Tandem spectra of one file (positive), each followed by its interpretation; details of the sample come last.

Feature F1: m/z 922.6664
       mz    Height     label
  57.0704       310   C4H9+
  71.0858       328  C5H11+
  73.0651       108  C4H9O+
  85.1013       230  C6H13+
  87.0441       254 C4H7O2+
  89.0598      1000 C4H9O2+
  91.8876       132
  99.1169        55  C7H15+
 117.0913        69 C6H13O2+
 127.1488        51  C9H19+
 133.0863       457 C6H13O3+
 177.1125       116 C8H17O4+
 273.2104        49
 344.3898        50
 412.6782        50
 607.3820        51
 694.9244        54
 750.4238        54
What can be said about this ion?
Tentatively CCCCCCCCCCCCCOCCOCCOCCOCCOCCOCCOCCOCCOCCOCCOCCOCCOCCOCCOCCOCCO or a related isomer (C45H92O17, [M+NH4]+). Estimated probability 0.51. It comes off at 5.8 min.
Ranked candidates for C45H92O17 [M+NH4]+: CCCCCCCCCCCCCOCCOCCOCCOCCOCCOCCOCCOCCOCCOCCOCCOCCOCCOCCOCCOCCO 33% | CC(C)CCCCCCCCCCOCCOCCOCCOCCOCCOCCOCCOCCOCCOCCOCCOCCOCCOCCOCCOCCO 9% | none of these 58%

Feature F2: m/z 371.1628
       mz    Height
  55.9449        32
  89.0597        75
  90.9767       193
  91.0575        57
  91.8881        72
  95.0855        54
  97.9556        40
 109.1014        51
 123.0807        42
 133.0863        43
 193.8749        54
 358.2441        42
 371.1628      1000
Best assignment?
Tentative composition C25H23O3+. May be an in-source fragment. It comes off at 5.8 min.

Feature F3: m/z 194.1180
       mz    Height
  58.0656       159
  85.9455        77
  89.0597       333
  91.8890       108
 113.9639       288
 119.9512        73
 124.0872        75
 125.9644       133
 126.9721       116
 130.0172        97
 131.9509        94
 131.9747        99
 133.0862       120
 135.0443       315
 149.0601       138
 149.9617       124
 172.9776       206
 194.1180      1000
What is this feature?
Tentative composition C11H16NO2+. This scan alone may not settle the call. It comes off at 5.9 min.

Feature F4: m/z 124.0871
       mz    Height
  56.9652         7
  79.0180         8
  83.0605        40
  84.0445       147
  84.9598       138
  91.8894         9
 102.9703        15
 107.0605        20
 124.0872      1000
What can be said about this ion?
Tentative composition C6H10N3+. May be an in-source fragment. It comes off at 5.8 min.

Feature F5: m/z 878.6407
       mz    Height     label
  57.0703       346   C4H9+
  69.0701        38
  71.0858       377  C5H11+
  73.0650       107  C4H9O+
  85.1012       227  C6H13+
  87.0441       140 C4H7O2+
  89.0597      1000 C4H9O2+
  90.0630        45
  91.8893        46
  97.1013        29
  99.1169        25
 111.1170        54  C8H15+
 117.0910        66 C6H13O2+
 131.0704        45 C6H11O3+
 133.0862       464 C6H13O3+
 177.1124       129 C8H17O4+
 753.5112        24
 861.4738        25
What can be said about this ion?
Tentatively CCCCCCCCCCCCCOCCOCCOCCOCCOCCOCCOCCOCCOCCOCCOCCOCCOCCOCCOCCO or a related isomer (C43H88O16, [M+NH4]+). Likely class: Organooxygen compounds. Estimated probability 0.51. It comes off at 5.8 min.
Ranked candidates for C43H88O16 [M+NH4]+: CCCCCCCCCCCCCOCCOCCOCCOCCOCCOCCOCCOCCOCCOCCOCCOCCOCCOCCOCCO 28% | CC(C)CCCCCCCCCCOCCOCCOCCOCCOCCOCCOCCOCCOCCOCCOCCOCCOCCOCCOCCO 7% | none of these 65%

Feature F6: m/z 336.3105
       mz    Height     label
  57.0703       848   C4H9+
  69.0702        36
  71.0858       648  C5H11+
  72.0891        45
  80.9481        38
  85.1013       455  C6H13+
  89.0597      1000
  90.9765        39
  91.8891        51
  95.0857        35
  99.1168        37
 111.1169        36
 123.0806        40 C8H11O+
 133.0861       261
 151.0967       744 C6H15O4+
 152.0999        49
 291.1253        38
 319.2846       185 C18H39O4+ loss of NH3
Annotation?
[M+NH4]+ of C18H38O4; probably Triethylene Glycol Monododecyl Ether, CCCCCCCCCCCCOCCOCCOCCO or a near isomer. Likely class: Organooxygen compounds. Estimated probability 0.78. It comes off at 5.8 min.
Ranked candidates for C18H38O4 [M+NH4]+: Triethylene Glycol Monododecyl Ether, CCCCCCCCCCCCOCCOCCOCCO 78% | 2-[2-[2-(10-methylundecoxy)ethoxy]ethoxy]ethanol, CC(C)CCCCCCCCCOCCOCCOCCO 3% | none of these 19%

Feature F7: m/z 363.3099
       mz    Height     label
  57.0703       641   C4H9+
  64.0783        56
  71.0400        61
  71.0858       369  C5H11+
  85.1012       310  C6H13+
  89.0597      1000
  90.9766       841
  94.0735        59
 105.0701       104   C8H9+
 115.0757        87 C6H11O2+
 133.0861       308
 150.9848        63
 158.9639       372
 177.1126        67
 191.1734        69
 195.1230       315 C8H19O5+
 226.9512       106
 363.3089        80 C20H43O5+ (precursor)
Identity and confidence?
Tentatively 3,6,9,12-Tetraoxatetracosan-1-ol, CCCCCCCCCCCCOCCOCCOCCOCCO or a related isomer (C20H42O5, [M+H]+). Likely class: Organooxygen compounds. Estimated probability 0.59. It comes off at 5.8 min.
Ranked candidates for C20H42O5 [M+H]+: 3,6,9,12-Tetraoxatetracosan-1-ol, CCCCCCCCCCCCOCCOCCOCCOCCO 59% | 2-[2-[2-[2-(3-methylundecoxy)ethoxy]ethoxy]ethoxy]ethanol, CCCCCCCCC(C)CCOCCOCCOCCOCCO 4% | 2-[2-[2-[2-(5-methylundecoxy)ethoxy]ethoxy]ethoxy]ethanol, CCCCCCC(C)CCCCOCCOCCOCCOCCO 3% | none of these 34%

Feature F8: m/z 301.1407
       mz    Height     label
  89.0598        92
  91.8889       125
  97.0648        61  C6H9O+
 101.0600        60 C5H9O2+
 105.0009        47
 109.0648        66  C7H9O+
 121.9363        51
 149.0960        54 C10H13O+
 256.0192        54
 291.0676        55
 301.1410      1000 C16H22NaO4+ (precursor)
Identity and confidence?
Tentative composition C16H22NaO4+. Estimated probability 0.51. It comes off at 5.8 min.
Ranked candidates for C16H22O4 [M+Na]+: methyl (E)-3-[4-(6-hydroxyhexoxy)phenyl]prop-2-enoate, COC(=O)C=Cc1ccc(OCCCCCCO)cc1 12% | none of these 88%
